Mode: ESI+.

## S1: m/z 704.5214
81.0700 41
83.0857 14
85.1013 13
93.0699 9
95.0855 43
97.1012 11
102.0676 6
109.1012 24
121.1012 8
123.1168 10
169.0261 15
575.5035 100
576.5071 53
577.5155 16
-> Likely formula C38H71O8P ([M+NH4]+, ion C38H75NO8P+). Likely class: Glycerophospholipids. (p = 0.96). Retention 6.9 min.
Structure candidates for C38H71O8P [M+NH4]+, most likely first: 0.30 CCCCCC=CCC=CCCCCCCCC(=O)OC(COC(=O)CCCCCCCCCCCCCCC)COP(=O)(O)OC; 0.04 CCCCCC=CCC=CCCCCCCCC(=O)OCC(COP(=O)(O)OC)OC(=O)CCCCCCCCCCCCCCC (in silico); 0.66 other
Fragment ions: 81.0700: C6H9+; 83.0857: C6H11+; 85.1013: C6H13+; 93.0699: C7H9+; 95.0855: C7H11+; 97.1012: C7H13+; 109.1012: C8H13+; 121.1012: C9H13+; 123.1168: C9H15+; 169.0261: C4H10O5P+; 575.5035: C37H67O4+ loss of CH8NO4P

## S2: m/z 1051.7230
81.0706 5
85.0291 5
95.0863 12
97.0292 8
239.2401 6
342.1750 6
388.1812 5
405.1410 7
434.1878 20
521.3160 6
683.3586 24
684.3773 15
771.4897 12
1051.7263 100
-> Fragments with one fitting formula: 97.0292 C5H5O2+, 95.0863 C7H11+, 85.0291 C4H5O2+, 81.0706 C6H9+. Retention 6.9 min.

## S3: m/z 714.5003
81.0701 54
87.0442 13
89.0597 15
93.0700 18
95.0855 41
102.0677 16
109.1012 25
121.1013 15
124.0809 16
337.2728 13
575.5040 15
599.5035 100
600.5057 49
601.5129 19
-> Fragments with one fitting formula: 121.1013 C9H13+, 109.1012 C8H13+, 95.0855 C7H11+, 93.0700 C7H9+, 89.0597 C4H9O2+, 87.0442 C4H7O2+, 81.0701 C6H9+. Retention 7.0 min.

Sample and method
Organism: Zea mays
Instrument: Q-Exactive
Preparation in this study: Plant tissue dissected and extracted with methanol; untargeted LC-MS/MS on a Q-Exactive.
Material: corn plant tissue
Treatment: untreated control
Extract: methanol
Study: Corn-Bacillus Interaction V
Tags: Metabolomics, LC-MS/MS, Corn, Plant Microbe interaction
